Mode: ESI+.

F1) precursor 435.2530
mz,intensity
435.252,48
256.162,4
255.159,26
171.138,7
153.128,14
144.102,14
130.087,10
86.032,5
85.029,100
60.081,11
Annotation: Fragments with one fitting formula: 171.138 C10H19O2+, 153.128 C10H17O+, 144.102 C7H14NO2+, 130.087 C6H12NO2+, 85.029 C4H5O2+, 60.081 C3H10N+. Candidate ion formulas, none certain: C20H39N2O6S+ (score 0.16, explains 92%). Retention 3.1 min.

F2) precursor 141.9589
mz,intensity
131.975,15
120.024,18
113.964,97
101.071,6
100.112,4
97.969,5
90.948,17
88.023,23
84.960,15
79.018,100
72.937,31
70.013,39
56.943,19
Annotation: Likely inorganic or metal-containing ion. Confidence 0.80. Retention 2.8 min.

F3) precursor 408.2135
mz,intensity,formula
315.114,7,
278.122,4,
277.118,25,C14H17N2O4+ loss of C6H13NO2
250.127,7,
249.123,37,C13H17N2O3+ loss of C7H13NO3
243.134,13,C11H19N2O4+ loss of C9H11NO2
233.165,6,C14H21N2O+ loss of C6H9NO5
219.102,12,C13H15O3+ loss of C7H15N3O3
197.129,6,C10H17N2O2+
186.092,8,C12H12NO+
137.060,7,C8H9O2+
136.076,8,C8H10NO+
132.103,5,C6H14NO2+
131.050,4,C9H7O+
121.084,9,
120.081,100,C8H10N+
102.055,9,C4H8NO2+
86.097,14,C5H12N+
Annotation: Ion formula probably C20H30N3O6+. A better scan would help confirm this. Confidence 0.70. Retention 2.9 min.
Possible structures for C20H29N3O6 [M+H]+ (probability): Glu-Leu-Phe, CC(C)CC(NC(=O)C(N)CCC(=O)O)C(=O)NC(Cc1ccccc1)C(=O)O (0.23); Glu-Ile-Phe, CCC(C)C(NC(=O)C(N)CCC(=O)O)C(=O)NC(Cc1ccccc1)C(=O)O (0.18); none of these (0.59)

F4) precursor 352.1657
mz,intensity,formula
336.143,17,
335.139,43,C20H19N2O3+ loss of NH3
334.213,36,
243.207,6,
208.129,6,
194.117,6,C11H16NO2+ loss of C9H6N2O
175.123,21,C11H15N2+ loss of C9H7NO3
170.060,19,C11H8NO+ loss of C9H14N2O2
160.095,9,
159.092,100,C10H11N2+ loss of C10H11NO3
147.117,7,C11H15+
146.060,7,C9H8NO+
144.081,40,C10H10N+
134.097,12,C9H12N+
132.081,20,C9H10N+
130.065,29,C9H8N+
120.081,21,C8H10N+
107.086,8,C8H11+
95.086,8,C7H11+
86.097,7,C5H12N+
84.081,10,C5H10N+
70.065,9,C4H8N+
Annotation: Likely Trp-Phe, NC(Cc1c[nH]c2ccccc12)C(=O)NC(Cc1ccccc1)C(=O)O or a close isomer (C20H21N3O3, [M+H]+). Class: Carboxylic acids and derivatives. Confidence 0.87. Retention 3.0 min.
Possible structures for C20H21N3O3 [M+H]+ (probability): Trp-Phe, NC(Cc1c[nH]c2ccccc12)C(=O)NC(Cc1ccccc1)C(=O)O (0.87); none of these (0.13)

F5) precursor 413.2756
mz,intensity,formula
369.184,12,
277.119,10,
273.123,53,
268.128,14,
260.092,24,
255.113,9,
242.082,11,
239.114,14,C10H15N4O3+ loss of C10H22O2
229.155,100,C11H21N2O3+ loss of C9H16N2O2
227.176,9,C12H23N2O2+ loss of C8H14N2O3
199.180,10,C11H23N2O+
189.124,9,C8H17N2O3+
169.058,8,
168.066,8,C8H10NO3+
157.134,20,C8H17N2O+
155.043,13,
145.102,8,C11H13+
138.092,23,C8H12NO+
132.102,12,C6H14NO2+
124.076,8,C7H10NO+
86.096,74,C5H12N+
70.065,88,C4H8N+
Annotation: C20H37N4O5+; most likely C20H36N4O5 as [M+H]+. No structure assigned. Confidence 0.87. Retention 2.8 min.

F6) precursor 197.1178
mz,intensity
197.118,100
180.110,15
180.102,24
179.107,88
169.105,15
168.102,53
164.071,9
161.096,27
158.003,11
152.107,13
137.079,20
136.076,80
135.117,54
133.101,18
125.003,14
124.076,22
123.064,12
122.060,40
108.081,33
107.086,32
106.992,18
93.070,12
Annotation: Tentatively Loliolide, CC1(C)CC(O)CC2(C)OC(=O)C=C12 (C11H16O3, [M+H]+). Retention 2.9 min.

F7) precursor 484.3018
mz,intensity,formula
484.302,100,C24H42N3O7+ precursor
466.291,4,C24H40N3O6+ loss of H2O
439.302,5,
438.296,22,C23H40N3O5+ loss of CH2O2
183.113,5,C9H15N2O2+
156.077,45,C6H10N3O2+
112.087,9,C5H10N3+
110.071,98,C5H8N3+
101.071,10,C4H9N2O+
95.060,12,C5H7N2+
86.096,4,C5H12N+
84.045,6,C4H6NO+
83.061,5,C4H7N2+
Annotation: C24H42N3O7+; most likely C24H41N3O7 as [M+H]+. No structure assigned. Class: Carboxylic acids and derivatives. A better scan would help confirm this. Confidence 0.77. Retention 3.1 min.

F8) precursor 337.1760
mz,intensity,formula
333.090,8,
315.080,7,
183.085,9,
182.082,98,C9H12NO3+ loss of C8H13NO2
165.074,7,
164.071,100,C9H10NO2+ loss of C8H15NO3
136.076,6,C8H10NO+
124.076,9,C7H10NO+
Annotation: C17H25N2O5+; most likely C17H24N2O5 as [M+H]+. No structure assigned. A better scan would help confirm this. Confidence 0.76. Retention 3.0 min.

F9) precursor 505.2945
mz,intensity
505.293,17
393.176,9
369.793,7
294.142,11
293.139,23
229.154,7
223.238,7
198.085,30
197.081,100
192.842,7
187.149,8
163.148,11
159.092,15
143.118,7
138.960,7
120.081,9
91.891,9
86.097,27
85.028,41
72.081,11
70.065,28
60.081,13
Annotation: Fragments with one fitting formula: 163.148 C12H19+, 159.092 C10H11N2+, 143.118 C7H15N2O+, 120.081 C8H10N+, 86.097 C5H12N+, 85.028 C4H5O2+, 72.081 C4H10N+, 70.065 C4H8N+, 60.081 C3H10N+. Retention 3.1 min.

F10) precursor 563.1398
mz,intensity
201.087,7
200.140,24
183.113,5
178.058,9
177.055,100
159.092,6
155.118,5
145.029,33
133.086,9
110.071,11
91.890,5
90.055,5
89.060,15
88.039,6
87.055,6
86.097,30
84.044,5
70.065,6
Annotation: Fragments with one fitting formula: 159.092 C10H11N2+, 133.086 C6H13O3+, 110.071 C5H8N3+, 90.055 C3H8NO2+, 89.060 C4H9O2+, 88.039 C3H6NO2+, 87.055 C3H7N2O+, 86.097 C5H12N+, 84.044 C4H6NO+, 70.065 C4H8N+. Retention 2.9 min.

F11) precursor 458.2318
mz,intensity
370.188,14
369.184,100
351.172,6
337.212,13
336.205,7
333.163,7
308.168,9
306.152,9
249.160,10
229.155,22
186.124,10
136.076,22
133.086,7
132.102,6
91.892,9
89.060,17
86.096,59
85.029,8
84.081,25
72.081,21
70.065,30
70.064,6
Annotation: Fragments with one fitting formula: 136.076 C8H10NO+, 133.086 C6H13O3+, 132.102 C6H14NO2+, 89.060 C4H9O2+, 86.096 C5H12N+, 85.029 C4H5O2+, 84.081 C5H10N+, 72.081 C4H10N+, 70.065 C4H8N+. Candidate ion formulas, none certain: C21H36N3O6S+ (score 0.45, explains 89%). Retention 2.8 min.

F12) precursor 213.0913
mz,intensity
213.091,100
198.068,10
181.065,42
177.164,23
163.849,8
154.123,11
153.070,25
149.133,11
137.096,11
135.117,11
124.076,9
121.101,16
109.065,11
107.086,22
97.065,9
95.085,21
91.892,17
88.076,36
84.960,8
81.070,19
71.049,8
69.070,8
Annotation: Ion formula probably C14H13O2+. Retention 3.0 min.

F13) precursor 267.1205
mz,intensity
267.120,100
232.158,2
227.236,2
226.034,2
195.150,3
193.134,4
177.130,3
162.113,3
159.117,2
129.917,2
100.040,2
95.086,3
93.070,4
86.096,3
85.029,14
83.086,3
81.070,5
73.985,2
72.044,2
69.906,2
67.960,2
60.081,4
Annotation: Fragments with one fitting formula: 162.113 C7H16NO3+, 100.040 C4H6NO2+, 95.086 C7H11+, 93.070 C7H9+, 86.096 C5H12N+, 85.029 C4H5O2+, 83.086 C6H11+, 81.070 C6H9+, 72.044 C3H6NO+, 60.081 C3H10N+. Retention 3.1 min.

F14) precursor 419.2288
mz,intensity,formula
292.227,63,C18H30NO2+ loss of C3HN3O3
289.138,14,
288.135,79,C15H18N3O3+ loss of C6H13NO2
260.139,90,C14H18N3O2+ loss of C7H13NO3
195.029,15,C9H7O5+
187.087,51,C11H11N2O+
159.092,31,C10H11N2+
133.086,44,
132.081,53,C9H10N+
130.086,14,C6H12NO2+
129.066,63,C5H9N2O2+
99.044,17,C5H7O2+
91.892,14,
89.060,100,
87.044,36,C4H7O2+
86.096,17,C5H12N+
85.040,16,C3H5N2O+
85.028,19,C4H5O2+
84.081,46,C5H10N+
74.060,28,C3H8NO+
71.049,15,C4H7O+
69.034,36,C4H5O+
Annotation: C21H31N4O5+; most likely C21H30N4O5 as [M+H]+. No structure assigned. Confidence 0.78. Retention 2.9 min.
Possible structures for C21H30N4O5 [M+H]+ (probability): CCC(C)C(NC(=O)C(NC(=O)N1CC(=O)Nc2ccccc21)C(C)CC)C(=O)O (0.10); CCC(C)C(NC(=O)C(Cc1c[nH]c2ccccc12)NC(=O)C(N)C(C)O)C(=O)O (0.05); CCC(C)C(NC(=O)N1CC(=O)Nc2ccccc21)C(=O)NC(CC(C)C)C(=O)O (0.05); CCC(C)C(NC(=O)C(Cc1c[nH]c2ccccc12)NC(=O)C(N)CCO)C(=O)O (in silico) (0.04); none of these (0.76)

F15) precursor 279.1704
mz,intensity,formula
279.170,7,C15H23N2O3+ precursor
219.149,5,C13H19N2O+ loss of C2H4O2
181.105,4,
180.102,33,C10H14NO2+ loss of C5H9NO
177.055,21,C10H9O3+ loss of C5H14N2
145.029,5,C9H5O2+ loss of C6H18N2O
132.102,24,C6H14NO2+ loss of C9H9NO
121.084,9,
120.081,100,C8H10N+ loss of C7H13NO3
72.081,43,C4H10N+
Annotation: C15H23N2O3+; most likely C15H22N2O3 as [M+H]+. No structure assigned. Confidence 0.97. Retention 2.8 min.
Possible structures for C15H22N2O3 [M+H]+ (probability): COC(=O)C(Cc1ccccc1)NC(=O)C(N)C(C)C (0.20); none of these (0.80)

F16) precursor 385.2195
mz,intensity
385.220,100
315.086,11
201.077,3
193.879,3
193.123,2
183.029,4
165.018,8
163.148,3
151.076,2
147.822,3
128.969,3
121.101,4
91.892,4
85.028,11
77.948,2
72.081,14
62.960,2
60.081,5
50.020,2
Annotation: Fragments with one fitting formula: 121.101 C9H13+, 85.028 C4H5O2+, 72.081 C4H10N+, 60.081 C3H10N+. Retention 3.1 min.

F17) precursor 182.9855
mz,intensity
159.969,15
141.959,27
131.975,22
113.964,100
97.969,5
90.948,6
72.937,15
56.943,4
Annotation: Likely inorganic or metal-containing ion. Confidence 0.80. Retention 2.9 min.

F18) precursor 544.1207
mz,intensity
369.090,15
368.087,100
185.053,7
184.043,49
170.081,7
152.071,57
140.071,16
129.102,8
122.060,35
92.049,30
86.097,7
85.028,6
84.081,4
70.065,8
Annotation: Fragments with one fitting formula: 170.081 C8H12NO3+, 152.071 C8H10NO2+, 140.071 C7H10NO2+, 129.102 C6H13N2O+, 122.060 C7H8NO+, 92.049 C6H6N+, 86.097 C5H12N+, 85.028 C4H5O2+, 70.065 C4H8N+. Candidate ion formulas, none certain: C25H26N3O7S2+ (score 0.28, explains 98%). Retention 2.8 min.

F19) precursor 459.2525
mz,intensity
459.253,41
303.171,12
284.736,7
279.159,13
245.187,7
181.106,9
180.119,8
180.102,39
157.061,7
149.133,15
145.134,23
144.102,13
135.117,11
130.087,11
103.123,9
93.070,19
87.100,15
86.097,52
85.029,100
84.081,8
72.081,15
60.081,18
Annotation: Fragments with one fitting formula: 157.061 C6H9N2O3+, 149.133 C11H17+, 145.134 C7H17N2O+, 144.102 C7H14NO2+, 135.117 C10H15+, 130.087 C6H12NO2+, 103.123 C5H15N2+, 93.070 C7H9+, 86.097 C5H12N+, 85.029 C4H5O2+, 84.081 C5H10N+, 72.081 C4H10N+, 60.081 C3H10N+. Candidate ion formulas, none certain: C22H39N2O6S+ (score 0.32, explains 84%). Retention 3.1 min.

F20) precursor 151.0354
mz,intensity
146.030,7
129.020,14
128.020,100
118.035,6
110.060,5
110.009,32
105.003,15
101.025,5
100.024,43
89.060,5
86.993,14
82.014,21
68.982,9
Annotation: Likely magnesium adduct ion: MgC5H7N2O2+. Confidence 0.79. Retention 2.8 min.

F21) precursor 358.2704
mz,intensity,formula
245.186,7,C12H25N2O3+ loss of C6H11NO
227.175,21,C12H23N2O2+ loss of C6H13NO2
200.184,7,
199.181,53,C11H23N2O+ loss of C7H13NO3
87.100,5,
86.097,100,C5H12N+
Annotation: C18H36N3O4+; most likely C18H35N3O4 as [M+H]+. No structure assigned. Confidence 0.99. Retention 3.0 min.
Possible structures for C18H35N3O4 [M+H]+ (probability): Leu-leu-leu, CC(C)CC(N)C(=O)NC(CC(C)C)C(=O)NC(CC(C)C)C(=O)O (0.15); Ile-Ile-Ile, CCC(C)C(N)C(=O)NC(C(=O)NC(C(=O)O)C(C)CC)C(C)CC (0.04); none of these (0.81)

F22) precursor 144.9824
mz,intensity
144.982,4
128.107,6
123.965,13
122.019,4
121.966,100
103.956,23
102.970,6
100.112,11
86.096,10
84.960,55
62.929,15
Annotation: Likely inorganic or metal-containing ion. Confidence 0.80. Retention 2.8 min.

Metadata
Species: Homo sapiens
Mass spectrometer: Q Exactive
Preparation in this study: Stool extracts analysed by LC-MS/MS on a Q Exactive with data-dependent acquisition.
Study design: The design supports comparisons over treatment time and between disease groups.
Material: feces
Time: week 0
Clinical group: inflammatory bowel disease
Study: Untargeted Metabolomics Samples UCSD
Keywords: untargeted metabolomics, LCMS
